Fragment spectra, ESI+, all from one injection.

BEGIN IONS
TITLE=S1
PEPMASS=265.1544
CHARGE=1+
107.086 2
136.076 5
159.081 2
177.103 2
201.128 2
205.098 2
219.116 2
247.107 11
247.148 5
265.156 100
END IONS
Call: Best ion formula, uncertain: C14H21N2O3+. Confidence 0.60. Retention time: 154 s.
Peaks: m/z 265.156 C14H21N2O3+ precursor; m/z 205.098 C11H13N2O2+ loss of C3H8O; m/z 177.103 C10H13N2O+ loss of C4H8O2; m/z 159.081 C11H11O+; m/z 136.076 C8H10NO+; m/z 107.086 C8H11+

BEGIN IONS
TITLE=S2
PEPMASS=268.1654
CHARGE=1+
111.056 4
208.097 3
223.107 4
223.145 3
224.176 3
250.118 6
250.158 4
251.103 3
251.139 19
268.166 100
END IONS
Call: Best ion formula, uncertain: C13H22N3O3+. Confidence 0.70. Retention time: 165 s.
Ranked candidates for C13H21N3O3 [M+H]+: 2-(heptanoylamino)-3-(1H-imidazol-5-yl)propanoic acid, CCCCCCC(=O)NC(Cc1cnc[nH]1)C(=O)O (in silico) 7%; His-C7:0, CCCCCCC(=O)NC(Cc1ncc[nH]1)C(=O)O 3%; not listed 90%
Peaks: m/z 268.166 C13H22N3O3+ precursor; m/z 251.139 C13H19N2O3+ loss of NH3; m/z 224.176 C12H22N3O+ loss of CO2; m/z 223.145 C12H19N2O2+ loss of CH3NO; m/z 208.097 C11H14NO3+ loss of C2H8N2; m/z 111.056 C5H7N2O+

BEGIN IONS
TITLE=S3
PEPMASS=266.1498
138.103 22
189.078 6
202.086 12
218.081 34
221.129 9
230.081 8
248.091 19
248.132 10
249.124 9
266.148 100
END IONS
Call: Losses from the precursor: NH3 to 249.124, CH3NO to 221.129. Fragments with one fitting formula: 138.103 C7H12N3+. No confident formula. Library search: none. Retention time: 171 s.

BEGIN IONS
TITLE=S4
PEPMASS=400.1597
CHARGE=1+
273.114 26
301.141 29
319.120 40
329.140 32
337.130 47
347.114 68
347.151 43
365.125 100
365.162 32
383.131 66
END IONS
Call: Likely formula C18H22O9 ([M+NH4]+, ion C18H26NO9+). Retention time: 196 s.

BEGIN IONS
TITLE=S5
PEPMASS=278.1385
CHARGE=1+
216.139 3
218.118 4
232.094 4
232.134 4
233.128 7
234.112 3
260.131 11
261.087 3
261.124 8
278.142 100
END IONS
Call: Losses from the precursor: CH2O2 to 232.134, C2H4O2 to 218.118. No confident formula. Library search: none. Retention time: 179 s.

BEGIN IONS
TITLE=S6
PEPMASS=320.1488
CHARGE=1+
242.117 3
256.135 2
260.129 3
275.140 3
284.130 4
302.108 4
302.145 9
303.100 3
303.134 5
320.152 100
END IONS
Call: Losses from the precursor: 2 H2O to 284.130, C2H4O2 to 260.129, CH2O2 + H2O to 256.135. No confident formula. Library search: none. Retention time: 176 s.

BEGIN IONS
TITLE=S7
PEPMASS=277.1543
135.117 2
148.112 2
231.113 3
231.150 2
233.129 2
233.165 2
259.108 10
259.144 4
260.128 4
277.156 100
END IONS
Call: Likely formula C15H20N2O3 ([M+H]+, ion C15H21N2O3+). Confidence 0.74. Retention time: 170 s.
Peaks: m/z 277.156 C15H21N2O3+ precursor; m/z 260.128 C15H18NO3+ loss of NH3; m/z 259.144 C15H19N2O2+ loss of H2O; m/z 233.165 C14H21N2O+ loss of CO2; m/z 233.129 C13H17N2O2+ loss of C2H4O; m/z 231.150 C14H19N2O+ loss of CH2O2; m/z 231.113 C13H15N2O2+ loss of C2H6O; m/z 148.112 C10H14N+; m/z 135.117 C10H15+

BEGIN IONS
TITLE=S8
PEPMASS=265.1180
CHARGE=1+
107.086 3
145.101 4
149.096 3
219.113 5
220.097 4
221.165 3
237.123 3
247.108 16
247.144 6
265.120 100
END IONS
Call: [M+H]+ of C13H16N2O4; best candidate, uncertain: COc1ccc(C2=NNC(=O)CC2CO)cc1OC. Confidence 0.68. Retention time: 145 s.
Ranked candidates for C13H16N2O4 [M+H]+: COc1ccc(C2=NNC(=O)CC2CO)cc1OC 68%; not listed 32%
Peaks: m/z 265.120 C13H17N2O4+ precursor; m/z 247.108 C13H15N2O3+ loss of H2O; m/z 237.123 C12H17N2O3+ loss of CO; m/z 220.097 C12H14NO3+ loss of CH3NO; m/z 219.113 C12H15N2O2+ loss of CH2O2; m/z 149.096 C10H13O+; m/z 145.101 C11H13+; m/z 107.086 C8H11+

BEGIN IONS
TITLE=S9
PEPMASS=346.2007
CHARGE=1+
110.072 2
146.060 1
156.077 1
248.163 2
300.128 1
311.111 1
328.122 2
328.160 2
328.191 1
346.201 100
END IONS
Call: Best ion formula, uncertain: C20H28NO4+. This scan alone may not settle the call. Retention time: 185 s.

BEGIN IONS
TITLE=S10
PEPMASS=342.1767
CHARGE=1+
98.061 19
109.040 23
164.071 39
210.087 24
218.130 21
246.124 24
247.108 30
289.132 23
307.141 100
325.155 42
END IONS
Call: Losses from the precursor: H2O + NH3 to 307.141. Fragments with one fitting formula: 109.040 C5H5N2O+, 98.061 C5H8NO+. No confident formula. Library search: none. Retention time: 187 s.

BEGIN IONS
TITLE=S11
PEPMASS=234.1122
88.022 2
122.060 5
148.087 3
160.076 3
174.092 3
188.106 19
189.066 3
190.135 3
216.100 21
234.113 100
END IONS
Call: The ion is C13H16NO3+. Retention time: 145 s.

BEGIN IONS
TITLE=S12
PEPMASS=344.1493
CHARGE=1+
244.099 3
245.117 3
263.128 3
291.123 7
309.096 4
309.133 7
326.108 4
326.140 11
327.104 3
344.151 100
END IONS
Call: Best ion formula, uncertain: C19H22NO5+. Confidence 0.75. Retention time: 194 s.
Peaks: m/z 344.151 C19H22NO5+ precursor; m/z 326.140 C19H20NO4+ loss of H2O; m/z 291.123 C16H19O5+ loss of C3H3N; m/z 263.128 C15H19O4+ loss of C4H3NO; m/z 245.117 C15H17O3+ loss of C4H5NO2

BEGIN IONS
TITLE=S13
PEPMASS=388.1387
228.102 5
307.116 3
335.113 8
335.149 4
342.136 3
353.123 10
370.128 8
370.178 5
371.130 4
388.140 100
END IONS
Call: Losses from the precursor: H2O to 370.128. No confident formula. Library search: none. Retention time: 192 s.

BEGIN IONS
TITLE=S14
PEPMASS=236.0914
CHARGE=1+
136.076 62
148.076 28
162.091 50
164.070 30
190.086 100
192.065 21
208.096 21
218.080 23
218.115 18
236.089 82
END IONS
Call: Likely formula C12H13NO4 ([M+H]+, ion C12H14NO4+). Confidence 0.71. Retention time: 150 s.
Ranked candidates for C12H13NO4 [M+H]+: 4-(4-methoxy-2-methylanilino)-4-oxobut-2-enoic acid, COc1ccc(NC(=O)C=CC(=O)O)c(C)c1 29%; not listed 71%
Peaks: m/z 192.065 C10H10NO3+ loss of C2H4O; m/z 190.086 C11H12NO2+ loss of CH2O2; m/z 164.070 C9H10NO2+ loss of C3H4O2; m/z 162.091 C10H12NO+ loss of C2H2O3; m/z 148.076 C9H10NO+ loss of C3H4O3; m/z 136.076 C8H10NO+

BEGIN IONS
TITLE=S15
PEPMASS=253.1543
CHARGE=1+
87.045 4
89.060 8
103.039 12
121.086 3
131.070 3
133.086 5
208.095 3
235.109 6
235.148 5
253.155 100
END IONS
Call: Likely formula C13H20N2O3 ([M+H]+, ion C13H21N2O3+). Confidence 0.79. Retention time: 162 s.
Peaks: m/z 253.155 C13H21N2O3+ precursor; m/z 131.070 C6H11O3+; m/z 121.086 C5H13O3+; m/z 103.039 C4H7O3+; m/z 87.045 C4H7O2+

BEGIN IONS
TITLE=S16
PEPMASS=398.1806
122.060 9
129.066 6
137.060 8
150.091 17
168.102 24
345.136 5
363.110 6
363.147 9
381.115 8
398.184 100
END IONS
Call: The ion is C19H28NO8+. This scan alone may not settle the call. Confidence 0.93. Retention time: 178 s.
Peaks: m/z 398.184 C19H28NO8+ precursor; m/z 168.102 C9H14NO2+; m/z 150.091 C9H12NO+; m/z 137.060 C8H9O2+

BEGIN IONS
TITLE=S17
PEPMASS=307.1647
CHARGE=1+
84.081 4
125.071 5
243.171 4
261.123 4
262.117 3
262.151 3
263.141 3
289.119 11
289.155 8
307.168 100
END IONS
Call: Best ion formula, uncertain: C16H23N2O4+. Confidence 0.60. Retention time: 170 s.
Peaks: m/z 307.168 C16H23N2O4+ precursor; m/z 289.155 C16H21N2O3+ loss of H2O; m/z 263.141 C14H19N2O3+ loss of C2H4O; m/z 261.123 C14H17N2O3+ loss of C2H6O; m/z 125.071 C6H9N2O+; m/z 84.081 C5H10N+

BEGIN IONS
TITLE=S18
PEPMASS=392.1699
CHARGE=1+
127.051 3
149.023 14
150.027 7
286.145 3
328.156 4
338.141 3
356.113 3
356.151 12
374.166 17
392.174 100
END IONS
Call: Best ion formula, uncertain: C20H26NO7+. Confidence 0.87. Retention time: 157 s.
Peaks: m/z 392.174 C20H26NO7+ precursor; m/z 356.151 C20H22NO5+ loss of 2 H2O; m/z 328.156 C19H22NO4+ loss of CH2O2 + H2O; m/z 286.145 C17H20NO3+; m/z 149.023 C8H5O3+

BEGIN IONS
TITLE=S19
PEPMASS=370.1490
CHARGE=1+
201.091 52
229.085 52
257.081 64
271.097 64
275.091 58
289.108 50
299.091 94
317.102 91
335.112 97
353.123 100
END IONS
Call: Likely formula C17H20O8 ([M+NH4]+, ion C17H24NO8+). Confidence 0.96. Retention time: 176 s.
Peaks: m/z 335.112 C17H19O7+ loss of H2O + NH3; m/z 317.102 C17H17O6+ loss of 2 H2O + NH3; m/z 299.091 C17H15O5+ loss of H9NO3; m/z 289.108 C16H17O5+ loss of CH7NO3; m/z 275.091 C15H15O5+ loss of C2H9NO3; m/z 271.097 C16H15O4+ loss of CH9NO4; m/z 257.081 C15H13O4+; m/z 229.085 C14H13O3+; m/z 201.091 C13H13O2+

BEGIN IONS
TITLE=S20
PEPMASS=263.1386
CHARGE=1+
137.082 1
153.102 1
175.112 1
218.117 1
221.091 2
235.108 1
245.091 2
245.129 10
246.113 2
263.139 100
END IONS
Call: The ion is C14H19N2O3+. This scan alone may not settle the call. Confidence 0.96. Retention time: 187 s.
Peaks: m/z 263.139 C14H19N2O3+ precursor; m/z 246.113 C14H16NO3+ loss of NH3; m/z 245.129 C14H17N2O2+ loss of H2O; m/z 235.108 C12H15N2O3+ loss of C2H4; m/z 218.117 C13H16NO2+ loss of CH3NO; m/z 175.112 C12H15O+ loss of C2H4N2O2; m/z 153.102 C8H13N2O+

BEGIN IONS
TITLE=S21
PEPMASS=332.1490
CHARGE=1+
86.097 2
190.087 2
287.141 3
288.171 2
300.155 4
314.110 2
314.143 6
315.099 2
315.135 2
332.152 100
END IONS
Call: Best ion formula, uncertain: C18H22NO5+. Retention time: 151 s.

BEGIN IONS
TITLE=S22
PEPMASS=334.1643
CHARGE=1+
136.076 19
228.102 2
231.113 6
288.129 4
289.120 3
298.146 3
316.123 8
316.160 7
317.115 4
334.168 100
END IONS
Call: Fragments with one fitting formula: 136.076 C8H10NO+. No confident formula. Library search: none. Retention time: 166 s.

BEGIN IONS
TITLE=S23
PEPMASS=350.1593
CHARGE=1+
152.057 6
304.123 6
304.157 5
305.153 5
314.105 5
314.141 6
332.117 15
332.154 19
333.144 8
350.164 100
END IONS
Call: No confident formula. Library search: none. Retention time: 185 s.

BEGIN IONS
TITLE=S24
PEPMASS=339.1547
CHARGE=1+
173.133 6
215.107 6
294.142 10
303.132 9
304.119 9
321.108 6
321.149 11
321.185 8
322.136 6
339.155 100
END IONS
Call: Best ion formula, uncertain: C16H23N2O6+. This ion alone may not settle the call. Confidence 0.74. Retention time: 160 s.
Peaks: m/z 339.155 C16H23N2O6+ precursor; m/z 304.119 C16H18NO5+ loss of H2O + NH3; m/z 215.107 C14H15O2+; m/z 173.133 C13H17+

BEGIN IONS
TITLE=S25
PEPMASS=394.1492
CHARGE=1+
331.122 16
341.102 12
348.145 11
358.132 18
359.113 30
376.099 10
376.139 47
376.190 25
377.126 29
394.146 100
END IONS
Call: Losses from the precursor: H2O to 376.139, H2O + NH3 to 359.113, CH2O2 to 348.145. No confident formula. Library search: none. Retention time: 182 s.

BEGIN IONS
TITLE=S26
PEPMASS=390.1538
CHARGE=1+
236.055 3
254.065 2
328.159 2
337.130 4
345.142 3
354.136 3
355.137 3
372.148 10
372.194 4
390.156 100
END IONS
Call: Best ion formula, uncertain: C20H24NO7+. Retention time: 197 s.

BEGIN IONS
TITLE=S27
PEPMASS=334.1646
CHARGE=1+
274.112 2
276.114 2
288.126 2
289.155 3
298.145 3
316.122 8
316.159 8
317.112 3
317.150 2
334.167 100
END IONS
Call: Best ion formula, uncertain: C18H24NO5+. Retention time: 194 s.

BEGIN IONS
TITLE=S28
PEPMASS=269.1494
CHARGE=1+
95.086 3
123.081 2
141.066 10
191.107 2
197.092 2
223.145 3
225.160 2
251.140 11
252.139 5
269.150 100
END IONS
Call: Likely formula C13H20N2O4 ([M+H]+, ion C13H21N2O4+). Confidence 0.80. Retention time: 165 s.
Peaks: m/z 269.150 C13H21N2O4+ precursor; m/z 251.140 C13H19N2O3+ loss of H2O; m/z 225.160 C12H21N2O2+ loss of CO2; m/z 223.145 C12H19N2O2+ loss of CH2O2; m/z 197.092 C9H13N2O3+ loss of C4H8O; m/z 191.107 C12H15O2+ loss of CH6N2O2; m/z 141.066 C6H9N2O2+; m/z 123.081 C8H11O+; m/z 95.086 C7H11+

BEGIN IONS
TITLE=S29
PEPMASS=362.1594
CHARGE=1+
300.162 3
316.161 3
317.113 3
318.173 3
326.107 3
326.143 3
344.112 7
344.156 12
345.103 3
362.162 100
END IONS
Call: Best ion formula, uncertain: C19H24NO6+. Retention time: 182 s.

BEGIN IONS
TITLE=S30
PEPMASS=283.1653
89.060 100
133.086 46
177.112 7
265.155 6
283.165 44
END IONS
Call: Likely formula C14H22N2O4 ([M+H]+, ion C14H23N2O4+). This scan alone may not settle the call. Confidence 0.72. Retention time: 186 s.
Peaks: m/z 283.165 C14H23N2O4+ precursor; m/z 265.155 C14H21N2O3+ loss of H2O

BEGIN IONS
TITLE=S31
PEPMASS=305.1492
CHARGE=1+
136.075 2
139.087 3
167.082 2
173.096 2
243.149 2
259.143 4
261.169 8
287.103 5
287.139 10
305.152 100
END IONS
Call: Likely formula C16H20N2O4 ([M+H]+, ion C16H21N2O4+). Confidence 0.77. Retention time: 174 s.
Peaks: m/z 305.152 C16H21N2O4+ precursor; m/z 287.139 C16H19N2O3+ loss of H2O; m/z 243.149 C15H19N2O+ loss of CH2O3; m/z 173.096 C12H13O+; m/z 167.082 C8H11N2O2+; m/z 139.087 C7H11N2O+; m/z 136.075 C8H10NO+

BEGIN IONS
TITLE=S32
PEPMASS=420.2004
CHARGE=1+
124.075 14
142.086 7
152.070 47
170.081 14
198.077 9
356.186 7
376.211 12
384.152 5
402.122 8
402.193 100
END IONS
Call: Losses from the precursor: CO2 to 376.211. Fragments with one fitting formula: 142.086 C7H12NO2+, 124.075 C7H10NO+. No confident formula. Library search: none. Retention time: 170 s.

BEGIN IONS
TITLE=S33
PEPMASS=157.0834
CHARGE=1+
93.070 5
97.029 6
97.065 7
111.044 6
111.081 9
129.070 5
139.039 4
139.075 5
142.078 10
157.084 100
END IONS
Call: Fragments with one fitting formula: 111.044 C6H7O2+, 97.029 C5H5O2+. No confident formula. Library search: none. Retention time: 147 s.

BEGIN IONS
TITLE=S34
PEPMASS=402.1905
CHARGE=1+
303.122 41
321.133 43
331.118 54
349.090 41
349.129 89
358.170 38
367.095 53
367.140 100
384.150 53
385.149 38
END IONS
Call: No confident formula. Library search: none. Retention time: 185 s.

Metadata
Source given for the study: environmental samples
MS platform: Q Exactive
Preparation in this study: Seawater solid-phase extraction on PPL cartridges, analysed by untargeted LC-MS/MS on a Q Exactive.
Material: coastal sea water DOM
Extract: PPL solid-phase extraction
Project: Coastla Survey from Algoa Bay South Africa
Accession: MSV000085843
